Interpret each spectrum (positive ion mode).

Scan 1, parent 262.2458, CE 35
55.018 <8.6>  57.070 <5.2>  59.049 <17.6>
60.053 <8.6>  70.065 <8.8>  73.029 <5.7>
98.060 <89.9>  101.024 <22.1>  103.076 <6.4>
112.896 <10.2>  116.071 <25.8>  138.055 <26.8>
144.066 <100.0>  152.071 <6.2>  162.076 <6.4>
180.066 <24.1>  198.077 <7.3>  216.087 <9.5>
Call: The ion is C15H33O3+. The selected precursor is its M+1 isotope peak. The spectrum may be mixed. RT = 6.0 min

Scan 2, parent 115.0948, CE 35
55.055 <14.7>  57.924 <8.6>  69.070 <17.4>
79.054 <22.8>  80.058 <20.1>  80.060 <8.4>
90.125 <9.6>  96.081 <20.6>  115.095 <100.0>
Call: [M+H]+ of C6H11NO; best candidate, uncertain: Caprolactam, OC1=NCCCCC1. The selected precursor is its M+1 isotope peak. Estimated probability 0.68. The spectrum may be mixed. RT = 6.0 min

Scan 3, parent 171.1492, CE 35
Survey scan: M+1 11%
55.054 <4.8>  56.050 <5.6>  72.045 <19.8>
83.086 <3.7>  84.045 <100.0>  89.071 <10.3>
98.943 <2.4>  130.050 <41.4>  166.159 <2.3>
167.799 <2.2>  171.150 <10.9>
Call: [M+H]+ of C9H18N2O; best candidate, uncertain: 3-Cyclohexyl-1,1-dimethylurea, CN(C)C(=O)NC1CCCCC1. Estimated probability 0.51. RT = 6.0 min.
Ranked candidates for C9H18N2O [M+H]+: 3-Cyclohexyl-1,1-dimethylurea, CN(C)C(=O)NC1CCCCC1 51% | none of these 49%
Peaks: 171.150 = C9H19N2O+ (precursor) | 89.071 = C3H9N2O+ | 84.045 = C4H6NO+ | 72.045 = C3H6NO+ | 56.050 = C3H6N+ | 55.054 = C4H7+

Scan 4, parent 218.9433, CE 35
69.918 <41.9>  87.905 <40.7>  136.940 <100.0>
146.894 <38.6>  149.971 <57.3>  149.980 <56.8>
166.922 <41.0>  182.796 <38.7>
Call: Reads as inorganic or metal-containing ion. Estimated probability 0.65. RT = 6.0 min

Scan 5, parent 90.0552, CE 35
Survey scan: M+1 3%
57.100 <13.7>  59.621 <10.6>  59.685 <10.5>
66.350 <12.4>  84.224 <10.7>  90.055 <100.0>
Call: The ion is C3H8NO2+. This scan alone may not settle the call. RT = 6.0 min

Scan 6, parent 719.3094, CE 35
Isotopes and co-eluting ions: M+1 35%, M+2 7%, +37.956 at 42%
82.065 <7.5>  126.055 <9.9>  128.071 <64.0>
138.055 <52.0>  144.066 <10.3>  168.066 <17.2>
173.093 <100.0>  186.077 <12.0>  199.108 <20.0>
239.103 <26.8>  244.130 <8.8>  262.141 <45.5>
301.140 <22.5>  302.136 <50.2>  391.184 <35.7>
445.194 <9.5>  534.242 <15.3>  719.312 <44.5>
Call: Ion C29H47N6O15+, likely [M+H]+ of C29H46N6O15; structure open. Estimated probability 0.83. RT = 6.1 min.
Ranked candidates: CC(=O)NC1C(O)OC(CO)C(O)C1OC(C)C(=O)NC(C)C(=O)NC(CCC(=O)NC(CCCC(N)C(=O)O)C(=O)NC(C)C(=O)O)C(=O)O as [M+H-H2O]+ 6% | CC(=O)NC1C2OCC(O2)C(O)C1OC(C)C(=O)NC(C)C(=O)NC(CCC(=O)NC(CCCC(N)C(=O)O)C(=O)NC(C)C(=O)O)C(=O)O as [M+H]+ (in silico) 6% | CC(=O)NC1C2OCC(O2)C(O)C1OC(C)C(=O)NC(C)C(=O)NC(CCC(=O)O)C(=O)NC(CCCC(N)C(=O)O)C(=O)NC(C)C(=O)O as [M+H]+ 3% | none of these 85%
Peaks: 719.312 = C29H47N6O15+ (precursor) | 302.136 = C12H20N3O6+ | 301.140 = C13H21N2O6+ | 262.141 = C10H20N3O5+ | 244.130 = C10H18N3O4+ | 239.103 = C11H15N2O4+ | 199.108 = C9H15N2O3+ | 186.077 = C8H12NO4+ | 173.093 = C7H13N2O3+ | 168.066 = C8H10NO3+ | 144.066 = C6H10NO3+ | 138.055 = C7H8NO2+ | 128.071 = C6H10NO2+ | 126.055 = C6H8NO2+ | 82.065 = C5H8N+

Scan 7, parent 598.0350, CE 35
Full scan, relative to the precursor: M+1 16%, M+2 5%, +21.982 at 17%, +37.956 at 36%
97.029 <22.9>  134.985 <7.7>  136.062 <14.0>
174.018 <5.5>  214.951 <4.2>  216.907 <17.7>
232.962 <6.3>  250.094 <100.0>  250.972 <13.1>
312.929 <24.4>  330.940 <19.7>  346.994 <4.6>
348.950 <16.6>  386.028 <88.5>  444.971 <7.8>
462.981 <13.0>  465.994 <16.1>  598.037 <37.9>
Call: Best ion formula, uncertain: C15H23KN5O14P2+. Estimated probability 0.61. RT = 6.1 min.
Ranked candidates for C15H23N5O14P2 [M+K]+: Adenosine 5'-diphosphoribose, Nc1ncnc2c1ncn2C1OC(COP(=O)(O)OP(=O)(O)OCC2OC(O)C(O)C2O)C(O)C1O 10% | none of these 90%
Peaks: 598.037 = C15H23KN5O14P2+ (precursor) | 465.994 = C10H15KN5O10P2+ | 330.940 = C5H10KO10P2+ | 312.929 = C5H8KO9P2+ | 136.062 = C5H6N5+ | 97.029 = C5H5O2+

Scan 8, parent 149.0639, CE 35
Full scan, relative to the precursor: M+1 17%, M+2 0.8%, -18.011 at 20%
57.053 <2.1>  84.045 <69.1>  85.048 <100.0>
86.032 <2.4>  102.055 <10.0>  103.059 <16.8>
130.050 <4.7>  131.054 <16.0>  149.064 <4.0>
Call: The ion is C5H10NO4+. The selected precursor is its M+1 isotope peak. RT = 6.1 min

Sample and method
Sample origin: Vibrio cholerae
Mass spectrometer: Thermo Fusion Orbitrap
Study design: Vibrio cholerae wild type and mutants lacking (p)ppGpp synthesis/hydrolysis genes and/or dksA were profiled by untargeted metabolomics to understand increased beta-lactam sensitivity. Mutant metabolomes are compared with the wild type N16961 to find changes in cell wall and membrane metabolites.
Genotype: wild type
Method: hilic pos
Material: bacterial cells
Strain: N16961 background
Title: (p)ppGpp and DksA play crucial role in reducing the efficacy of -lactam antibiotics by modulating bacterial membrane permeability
